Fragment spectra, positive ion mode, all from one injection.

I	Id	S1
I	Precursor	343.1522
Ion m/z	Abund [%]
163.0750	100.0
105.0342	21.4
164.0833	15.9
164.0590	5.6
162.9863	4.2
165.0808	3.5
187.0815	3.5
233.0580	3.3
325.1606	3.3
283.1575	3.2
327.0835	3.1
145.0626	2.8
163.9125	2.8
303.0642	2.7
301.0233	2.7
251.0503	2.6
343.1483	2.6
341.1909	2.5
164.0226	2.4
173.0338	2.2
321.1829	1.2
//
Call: Likely Di(propylene glycol) dibenzoate, CC(COCC(C)OC(=O)c1ccccc1)OC(=O)c1ccccc1 or a close isomer (C20H22O5, [M+H]+). A better scan would help confirm this. (p = 0.70). RT = 2.6 min.
Candidates for C20H22O5 [M+H]+, with the chance of each: Di(propylene glycol) dibenzoate, CC(COCC(C)OC(=O)c1ccccc1)OC(=O)c1ccccc1 (0.42); 2-(2-benzoyloxypropoxy)propyl benzoate, CC(COC(=O)c1ccccc1)OCC(C)OC(=O)c1ccccc1 (0.04); not listed (0.54)

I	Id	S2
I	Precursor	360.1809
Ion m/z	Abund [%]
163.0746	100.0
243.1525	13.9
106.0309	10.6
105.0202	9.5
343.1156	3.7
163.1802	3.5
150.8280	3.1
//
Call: Likely Di(propylene glycol) dibenzoate, CC(COCC(C)OC(=O)c1ccccc1)OC(=O)c1ccccc1 or a close isomer (C20H22O5, [M+NH4]+). Likely class: Benzene and substituted derivatives. A better scan would help confirm this. (p = 0.79). RT = 2.7 min.
Candidates for C20H22O5 [M+NH4]+, with the chance of each: Di(propylene glycol) dibenzoate, CC(COCC(C)OC(=O)c1ccccc1)OC(=O)c1ccccc1 (0.46); 2-(2-benzoyloxypropoxy)propyl benzoate, CC(COC(=O)c1ccccc1)OCC(C)OC(=O)c1ccccc1 (0.19); 2-(1-benzoyloxypropan-2-yloxy)propyl benzoate, CC(COC(=O)c1ccccc1)OC(C)COC(=O)c1ccccc1 (0.09); 3-(3-benzoyloxypropoxy)propyl benzoate, O=C(OCCCOCCCOC(=O)c1ccccc1)c1ccccc1 (0.08); not listed (0.18)

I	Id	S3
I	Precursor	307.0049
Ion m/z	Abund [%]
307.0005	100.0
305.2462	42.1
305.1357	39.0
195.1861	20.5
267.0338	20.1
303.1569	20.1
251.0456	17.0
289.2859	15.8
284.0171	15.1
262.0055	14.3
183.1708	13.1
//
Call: The ion is C10H9ClN4NaO2S+. Another ion of the same compound would help confirm this. RT = 2.8 min

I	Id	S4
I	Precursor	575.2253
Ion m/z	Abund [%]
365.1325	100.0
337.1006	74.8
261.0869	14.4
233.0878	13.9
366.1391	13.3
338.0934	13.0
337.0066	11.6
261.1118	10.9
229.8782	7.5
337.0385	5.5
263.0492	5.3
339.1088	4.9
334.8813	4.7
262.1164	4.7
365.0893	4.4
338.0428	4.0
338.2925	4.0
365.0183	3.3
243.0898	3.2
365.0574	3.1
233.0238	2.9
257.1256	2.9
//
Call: C31H36NaO9+; most likely C31H36O9 as [M+Na]+. No structure assigned. A better scan would help confirm this. (p = 0.72). RT = 2.7 min

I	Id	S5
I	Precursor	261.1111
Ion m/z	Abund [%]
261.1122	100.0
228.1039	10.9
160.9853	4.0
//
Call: Tentative composition C13H18NaO4+. Another ion of the same compound would help confirm this. RT = 2.5 min

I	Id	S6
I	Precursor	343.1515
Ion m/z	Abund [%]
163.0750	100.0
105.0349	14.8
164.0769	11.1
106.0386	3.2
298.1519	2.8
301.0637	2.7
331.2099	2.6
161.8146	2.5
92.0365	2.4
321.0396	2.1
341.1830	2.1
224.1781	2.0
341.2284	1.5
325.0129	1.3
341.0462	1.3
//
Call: [M+H]+ of C20H22O5, probably Di(propylene glycol) dibenzoate, CC(COCC(C)OC(=O)c1ccccc1)OC(=O)c1ccccc1. A better scan would help confirm this. (p = 0.74). RT = 2.6 min.
Candidates for C20H22O5 [M+H]+, with the chance of each: Di(propylene glycol) dibenzoate, CC(COCC(C)OC(=O)c1ccccc1)OC(=O)c1ccccc1 (0.74); 2-(2-benzoyloxypropoxy)propyl benzoate, CC(COC(=O)c1ccccc1)OCC(C)OC(=O)c1ccccc1 (0.04); not listed (0.22)

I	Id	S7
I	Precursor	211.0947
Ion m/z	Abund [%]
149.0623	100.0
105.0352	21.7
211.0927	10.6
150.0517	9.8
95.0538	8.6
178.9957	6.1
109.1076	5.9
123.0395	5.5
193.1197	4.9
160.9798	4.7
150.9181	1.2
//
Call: Tentative composition C11H15O4+. A better scan would help confirm this. Much of the strong signal is not assigned to this ion. RT = 2.5 min

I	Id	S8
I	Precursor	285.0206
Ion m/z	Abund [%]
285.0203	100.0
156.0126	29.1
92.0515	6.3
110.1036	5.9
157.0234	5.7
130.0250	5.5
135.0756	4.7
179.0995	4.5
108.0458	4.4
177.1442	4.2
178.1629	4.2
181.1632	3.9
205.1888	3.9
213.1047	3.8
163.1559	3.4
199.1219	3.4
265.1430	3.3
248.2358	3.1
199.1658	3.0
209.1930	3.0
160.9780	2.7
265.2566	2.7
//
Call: Sulfachloropyridazine, Nc1ccc(S(=O)(=O)Nc2ccc(Cl)nn2)cc1 or a close isomer (C10H9ClN4O2S, [M+H]+). RT = 2.8 min

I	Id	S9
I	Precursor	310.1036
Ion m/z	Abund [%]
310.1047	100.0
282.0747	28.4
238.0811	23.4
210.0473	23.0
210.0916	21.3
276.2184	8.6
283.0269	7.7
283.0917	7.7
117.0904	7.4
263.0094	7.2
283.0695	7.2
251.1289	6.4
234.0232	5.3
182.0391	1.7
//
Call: Losses from the precursor: HCN to 283.0917, C2H4 to 282.0747. RT = 2.6 min

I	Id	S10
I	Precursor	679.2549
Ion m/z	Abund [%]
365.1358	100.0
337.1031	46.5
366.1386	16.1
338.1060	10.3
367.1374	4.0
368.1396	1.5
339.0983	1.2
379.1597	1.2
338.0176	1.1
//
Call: Tentative formulas, best first: C33H43O15+ 0.26. RT = 2.6 min

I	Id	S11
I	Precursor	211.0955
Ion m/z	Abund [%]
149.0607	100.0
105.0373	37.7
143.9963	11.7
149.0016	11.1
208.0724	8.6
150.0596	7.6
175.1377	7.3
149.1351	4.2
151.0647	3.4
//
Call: [M+H]+ of C11H14O4, probably 2-(2-Hydroxyethoxy)ethyl benzoate, O=C(OCCOCCO)c1ccccc1. A better scan would help confirm this. (p = 0.77). RT = 2.5 min.
Candidates for C11H14O4 [M+H]+, with the chance of each: 2-(2-Hydroxyethoxy)ethyl benzoate, O=C(OCCOCCO)c1ccccc1 (0.77); not listed (0.23)

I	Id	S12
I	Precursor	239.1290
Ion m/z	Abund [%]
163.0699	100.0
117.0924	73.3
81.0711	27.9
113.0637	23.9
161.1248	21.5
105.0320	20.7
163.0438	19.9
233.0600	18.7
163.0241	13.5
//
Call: The ion is C13H19O4+. A better scan would help confirm this. Much of the strong signal is not assigned to this ion. RT = 2.6 min

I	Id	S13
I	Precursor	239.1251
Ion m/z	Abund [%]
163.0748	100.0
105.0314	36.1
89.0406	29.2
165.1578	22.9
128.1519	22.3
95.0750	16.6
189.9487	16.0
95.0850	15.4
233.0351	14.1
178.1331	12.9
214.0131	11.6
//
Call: The ion is C13H19O4+. A better scan would help confirm this. Much of the strong signal is not assigned to this ion. RT = 2.6 min

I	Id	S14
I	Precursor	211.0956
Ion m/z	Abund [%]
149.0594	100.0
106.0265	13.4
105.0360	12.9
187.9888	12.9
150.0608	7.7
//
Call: [M+H]+ of C11H14O4, probably 2-(2-Hydroxyethoxy)ethyl benzoate, O=C(OCCOCCO)c1ccccc1. (p = 0.70). RT = 2.5 min.
Candidates for C11H14O4 [M+H]+, with the chance of each: 2-(2-Hydroxyethoxy)ethyl benzoate, O=C(OCCOCCO)c1ccccc1 (0.70); not listed (0.30)

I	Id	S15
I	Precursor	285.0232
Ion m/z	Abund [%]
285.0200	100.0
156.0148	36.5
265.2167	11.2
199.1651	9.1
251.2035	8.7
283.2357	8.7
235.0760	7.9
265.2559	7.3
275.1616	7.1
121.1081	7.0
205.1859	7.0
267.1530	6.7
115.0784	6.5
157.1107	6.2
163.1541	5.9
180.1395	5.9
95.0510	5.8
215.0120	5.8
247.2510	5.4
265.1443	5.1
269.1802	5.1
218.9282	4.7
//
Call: Tentative composition C10H10ClN4O2S+. A better scan would help confirm this. RT = 2.9 min

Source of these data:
Instrument: maXis
This injection: run type: pooled QC; method: reverse phase C18, positive ESI, maXis II
Data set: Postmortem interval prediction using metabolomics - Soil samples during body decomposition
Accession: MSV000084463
